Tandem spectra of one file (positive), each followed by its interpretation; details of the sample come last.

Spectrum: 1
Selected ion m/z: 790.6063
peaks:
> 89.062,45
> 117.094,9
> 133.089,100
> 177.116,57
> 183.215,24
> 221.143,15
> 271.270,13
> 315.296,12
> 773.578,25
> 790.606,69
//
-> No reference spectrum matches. Formula: undetermined. Precursor loses NH3 to 773.578. Retention 446 s.

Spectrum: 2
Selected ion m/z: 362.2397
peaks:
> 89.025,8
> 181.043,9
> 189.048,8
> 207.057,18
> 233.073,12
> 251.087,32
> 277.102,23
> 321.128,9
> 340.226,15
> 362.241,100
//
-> Probably not a sample metabolite as such: calcium adduct ion, CaC17H39N2OCl+. Retention 448 s.

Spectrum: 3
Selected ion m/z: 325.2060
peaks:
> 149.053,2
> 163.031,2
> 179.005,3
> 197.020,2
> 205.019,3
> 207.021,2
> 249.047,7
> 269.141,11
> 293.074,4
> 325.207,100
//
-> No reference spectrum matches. Formula: undetermined. Precursor loses C4H8 to 269.141. Retention 448 s.

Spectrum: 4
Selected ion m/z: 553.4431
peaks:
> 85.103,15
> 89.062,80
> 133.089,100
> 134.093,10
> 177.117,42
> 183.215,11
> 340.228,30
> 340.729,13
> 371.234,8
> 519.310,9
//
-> Best ion formula, uncertain: C28H61N2O8+. This ion alone may not settle the call. Much of the strong signal is not assigned to this ion. Retention 450 s.

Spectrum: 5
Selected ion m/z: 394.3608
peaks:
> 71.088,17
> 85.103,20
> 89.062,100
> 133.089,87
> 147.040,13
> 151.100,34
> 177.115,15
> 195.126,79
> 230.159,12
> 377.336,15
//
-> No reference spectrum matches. Formula: undetermined. Precursor loses NH3 to 377.336. Small ions: 85.103 C6H13+. Retention 453 s.

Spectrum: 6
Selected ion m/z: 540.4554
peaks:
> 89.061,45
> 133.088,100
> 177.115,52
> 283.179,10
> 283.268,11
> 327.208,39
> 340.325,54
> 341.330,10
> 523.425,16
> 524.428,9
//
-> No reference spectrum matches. Formula: undetermined. Precursor loses NH3 to 523.425. Small ions: 89.061 C4H9O2+. Retention 466 s.

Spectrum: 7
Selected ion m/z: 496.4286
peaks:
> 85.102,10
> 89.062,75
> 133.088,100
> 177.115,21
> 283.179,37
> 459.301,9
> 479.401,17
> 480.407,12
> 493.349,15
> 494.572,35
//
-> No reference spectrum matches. Formula: undetermined. Precursor loses NH3 to 479.401. Small ions: 89.062 C4H9O2+, 85.102 C6H13+. Retention 467 s.

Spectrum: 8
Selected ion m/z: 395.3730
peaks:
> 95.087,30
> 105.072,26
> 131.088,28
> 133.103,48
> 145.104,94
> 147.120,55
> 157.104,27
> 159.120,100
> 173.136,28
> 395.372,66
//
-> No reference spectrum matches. Formula: undetermined. Small ions: 95.087 C7H11+. Retention 469 s.

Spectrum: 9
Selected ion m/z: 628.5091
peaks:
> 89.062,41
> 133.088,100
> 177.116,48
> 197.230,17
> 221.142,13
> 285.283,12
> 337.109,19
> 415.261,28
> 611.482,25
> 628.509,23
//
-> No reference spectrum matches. Formula: undetermined. Precursor loses NH3 to 611.482. Small ions: 89.062 C4H9O2+. Retention 470 s.

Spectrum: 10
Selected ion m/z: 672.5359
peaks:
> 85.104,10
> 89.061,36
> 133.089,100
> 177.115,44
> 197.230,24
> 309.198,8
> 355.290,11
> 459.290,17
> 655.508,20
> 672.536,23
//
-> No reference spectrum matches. Formula: undetermined. Precursor loses NH3 to 655.508. Small ions: 89.061 C4H9O2+. Retention 470 s.

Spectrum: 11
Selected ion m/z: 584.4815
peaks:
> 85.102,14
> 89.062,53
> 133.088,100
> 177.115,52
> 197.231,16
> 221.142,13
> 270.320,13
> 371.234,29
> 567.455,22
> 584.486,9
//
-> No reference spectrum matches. Formula: undetermined. Precursor loses NH3 to 567.455. Small ions: 89.062 C4H9O2+, 85.102 C6H13+. Retention 472 s.

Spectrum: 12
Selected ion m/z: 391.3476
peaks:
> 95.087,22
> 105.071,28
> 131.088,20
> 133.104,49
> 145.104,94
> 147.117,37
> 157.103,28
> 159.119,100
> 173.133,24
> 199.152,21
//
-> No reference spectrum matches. Formula: undetermined. Small ions: 95.087 C7H11+. Retention 475 s.

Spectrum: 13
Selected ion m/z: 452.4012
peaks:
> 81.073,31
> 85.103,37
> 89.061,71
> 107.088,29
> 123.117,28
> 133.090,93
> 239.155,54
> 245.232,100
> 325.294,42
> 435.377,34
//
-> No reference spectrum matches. Formula: undetermined. Precursor loses NH3 to 435.377. Small ions: 89.061 C4H9O2+, 85.103 C6H13+. Retention 476 s.

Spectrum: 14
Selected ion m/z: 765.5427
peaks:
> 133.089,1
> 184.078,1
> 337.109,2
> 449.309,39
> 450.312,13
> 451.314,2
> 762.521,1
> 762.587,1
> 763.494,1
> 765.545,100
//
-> Best ion formula, uncertain: C42H79NaO8P+. This ion alone may not settle the call. Retention 480 s.

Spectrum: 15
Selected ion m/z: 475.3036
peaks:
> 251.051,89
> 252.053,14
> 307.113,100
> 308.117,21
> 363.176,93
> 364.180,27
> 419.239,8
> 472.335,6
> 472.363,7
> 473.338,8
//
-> [M+H]+ of C28H43O4P; best candidate, uncertain: bis(2,4-ditert-butylphenyl) hydrogen phosphate, CC(C)(C)c1ccc(OP(=O)(O)Oc2ccc(C(C)(C)C)cc2C(C)(C)C)c(C(C)(C)C)c1. Likely class: Organic phosphoric acids and derivatives. This scan alone may not settle the call. Retention 488 s.
Assigned peaks: 419.239 C24H36O4P+; 363.176 C20H28O4P+; 307.113 C16H20O4P+
Candidates for C28H43O4P [M+H]+, with the chance of each: bis(2,4-ditert-butylphenyl) hydrogen phosphate, CC(C)(C)c1ccc(OP(=O)(O)Oc2ccc(C(C)(C)C)cc2C(C)(C)C)c(C(C)(C)C)c1: 0.51; not listed: 0.49

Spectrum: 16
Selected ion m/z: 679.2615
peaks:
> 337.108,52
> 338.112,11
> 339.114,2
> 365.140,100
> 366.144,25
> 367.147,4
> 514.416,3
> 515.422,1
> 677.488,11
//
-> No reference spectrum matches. Ranked ion formulas (unconfirmed): C33H43O15+ (82% of fragment height). Retention 488 s.

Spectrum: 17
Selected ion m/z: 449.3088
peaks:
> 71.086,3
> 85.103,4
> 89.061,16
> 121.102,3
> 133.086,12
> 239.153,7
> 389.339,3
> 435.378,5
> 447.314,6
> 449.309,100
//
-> Likely formula C28H42O3 ([M+Na]+, ion C28H42NaO3+). This ion alone may not settle the call. Retention 488 s.
Assigned peaks: 449.309 precursor; 121.102 C9H13+; 85.103 C6H13+; 71.086 C5H11+

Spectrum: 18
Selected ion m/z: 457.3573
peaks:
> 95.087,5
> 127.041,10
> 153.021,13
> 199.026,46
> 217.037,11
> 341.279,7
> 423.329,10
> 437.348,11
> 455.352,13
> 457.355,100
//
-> Best ion formula, uncertain: C30H47O3+. The selected precursor is its M+2 isotope peak. Retention 495 s.

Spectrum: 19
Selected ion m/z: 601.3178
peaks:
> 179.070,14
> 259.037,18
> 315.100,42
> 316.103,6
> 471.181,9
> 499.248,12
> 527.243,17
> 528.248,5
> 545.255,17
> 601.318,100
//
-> Likely formula C28H51O10P ([M+Na]+, ion C28H51NaO10P+). This scan alone may not settle the call. Retention 495 s.
Assigned peaks: 601.318 precursor; 545.255 C24H43NaO10P+; 527.243 C24H41NaO9P+; 471.181 C20H33NaO9P+

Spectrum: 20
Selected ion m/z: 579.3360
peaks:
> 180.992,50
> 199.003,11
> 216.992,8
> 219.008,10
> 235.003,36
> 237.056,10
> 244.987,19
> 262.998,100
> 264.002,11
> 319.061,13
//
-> Best ion formula, uncertain: C28H52O10P+. This scan alone may not settle the call. Retention 496 s.

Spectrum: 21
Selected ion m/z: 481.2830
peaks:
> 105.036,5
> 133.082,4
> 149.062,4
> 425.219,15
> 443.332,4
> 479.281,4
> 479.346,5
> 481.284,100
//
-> Best ion formula, uncertain: C32H37N2O2+. This scan alone may not settle the call. Retention 496 s.

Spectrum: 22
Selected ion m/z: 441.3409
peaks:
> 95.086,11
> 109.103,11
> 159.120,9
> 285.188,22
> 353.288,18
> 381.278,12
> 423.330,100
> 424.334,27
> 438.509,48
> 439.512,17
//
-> Likely formula C29H44O3 ([M+H]+, ion C29H45O3+). This scan alone may not settle the call. Retention 496 s.
Assigned peaks: 423.330 C29H43O2+; 381.278 C26H37O2+; 353.288 C25H37O+; 285.188 C19H25O2+; 109.103 C8H13+; 95.086 C7H11+

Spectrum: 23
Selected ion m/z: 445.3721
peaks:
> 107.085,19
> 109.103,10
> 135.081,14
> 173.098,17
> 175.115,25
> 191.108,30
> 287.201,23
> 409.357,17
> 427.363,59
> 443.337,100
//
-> The ion is C29H49O3+. This scan alone may not settle the call. Retention 501 s.

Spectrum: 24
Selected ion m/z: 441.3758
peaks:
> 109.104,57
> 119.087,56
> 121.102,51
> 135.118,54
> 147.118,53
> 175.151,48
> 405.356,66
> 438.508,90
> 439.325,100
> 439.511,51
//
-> Likely formula C30H48O2 ([M+H]+, ion C30H49O2+). This scan alone may not settle the call. Retention 504 s.
Assigned peaks: 405.356 C30H45+; 147.118 C11H15+; 135.118 C10H15+; 121.102 C9H13+; 119.087 C9H11+

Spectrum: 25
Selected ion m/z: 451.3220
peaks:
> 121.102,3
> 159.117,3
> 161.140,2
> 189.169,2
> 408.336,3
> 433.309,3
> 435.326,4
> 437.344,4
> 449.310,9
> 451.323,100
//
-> Best ion formula, uncertain: C30H43O3+. Retention 506 s.

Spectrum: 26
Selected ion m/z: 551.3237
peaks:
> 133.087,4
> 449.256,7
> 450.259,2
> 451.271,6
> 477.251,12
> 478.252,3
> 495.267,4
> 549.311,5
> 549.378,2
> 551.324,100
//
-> Best ion formula, uncertain: C33H44FN2O4+. This scan alone may not settle the call. Retention 507 s.
Assigned peaks: 551.324 precursor; 495.267 C29H36FN2O4+; 477.251 C29H34FN2O3+
Candidates for C33H43FN2O4 [M+H]+, with the chance of each: Cc1nc2c(cc(C3CCC(C)(C)CC3)n2C)c(-c2cc(F)c3c(c2C)CCCO3)c1C(OC(C)(C)C)C(=O)O: 0.27; not listed: 0.73

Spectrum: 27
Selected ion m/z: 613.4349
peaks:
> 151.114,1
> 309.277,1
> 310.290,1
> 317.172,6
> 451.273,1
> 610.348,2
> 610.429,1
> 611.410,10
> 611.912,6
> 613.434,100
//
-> The ion is C32H62NaO9+. This ion alone may not settle the call. Retention 513 s.

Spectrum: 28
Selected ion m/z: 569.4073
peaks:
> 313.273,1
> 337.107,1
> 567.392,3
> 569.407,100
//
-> The ion is C30H58NaO8+. This ion alone may not settle the call. Retention 514 s.

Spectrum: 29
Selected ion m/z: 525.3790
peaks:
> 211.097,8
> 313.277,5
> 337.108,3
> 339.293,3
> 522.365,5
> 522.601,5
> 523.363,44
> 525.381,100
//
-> Best ion formula, uncertain: C28H54NaO7+. This scan alone may not settle the call. Retention 515 s.

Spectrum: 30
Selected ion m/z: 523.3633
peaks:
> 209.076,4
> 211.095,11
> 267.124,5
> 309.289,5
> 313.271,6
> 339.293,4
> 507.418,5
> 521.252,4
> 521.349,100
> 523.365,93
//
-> Best ion formula, uncertain: C28H52NaO7+. Retention 517 s.

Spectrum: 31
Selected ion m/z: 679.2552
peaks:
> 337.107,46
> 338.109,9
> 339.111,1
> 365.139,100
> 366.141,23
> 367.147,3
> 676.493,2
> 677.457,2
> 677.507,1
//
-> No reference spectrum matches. Ranked ion formulas (unconfirmed): C40H39O10+ (88% of fragment height). Retention 520 s.

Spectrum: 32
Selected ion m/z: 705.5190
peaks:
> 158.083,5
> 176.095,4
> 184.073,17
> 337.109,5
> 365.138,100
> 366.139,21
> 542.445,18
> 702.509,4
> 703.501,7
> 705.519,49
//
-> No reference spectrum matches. Ranked ion formulas (unconfirmed): C37H74N2O8P+ (88% of fragment height). Retention 524 s.

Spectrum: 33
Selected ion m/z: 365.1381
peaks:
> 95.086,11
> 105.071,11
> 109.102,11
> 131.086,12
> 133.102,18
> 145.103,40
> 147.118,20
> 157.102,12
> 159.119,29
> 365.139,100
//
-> Best ion formula, uncertain: C22H21O5+. Retention 526 s.
Assigned peaks: 365.139 precursor; 157.102 C12H13+; 147.118 C11H15+; 145.103 C11H13+; 133.102 C10H13+; 131.086 C10H11+; 109.102 C8H13+; 105.071 C8H9+; 95.086 C7H11+

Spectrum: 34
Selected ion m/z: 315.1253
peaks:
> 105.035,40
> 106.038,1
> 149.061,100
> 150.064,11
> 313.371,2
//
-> Likely Diethylene glycol dibenzoate, O=C(OCCOCCOC(=O)c1ccccc1)c1ccccc1 or a close isomer (C18H18O5, [M+H]+). Retention 527 s.
Assigned peaks: 149.061 C9H9O2+; 105.035 C7H5O+
Candidates for C18H18O5 [M+H]+, with the chance of each: Diethylene glycol dibenzoate, O=C(OCCOCCOC(=O)c1ccccc1)c1ccccc1: 0.45; not listed: 0.55

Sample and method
Source: Homo sapiens
Acquired on: maXis
Preparation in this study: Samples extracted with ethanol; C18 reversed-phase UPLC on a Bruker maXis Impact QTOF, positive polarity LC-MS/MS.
Clinical group: healthy late preterm infant
Material: oral cavity swab
Method: C18 RP-UPLC maXis Impact positive mode
Keywords: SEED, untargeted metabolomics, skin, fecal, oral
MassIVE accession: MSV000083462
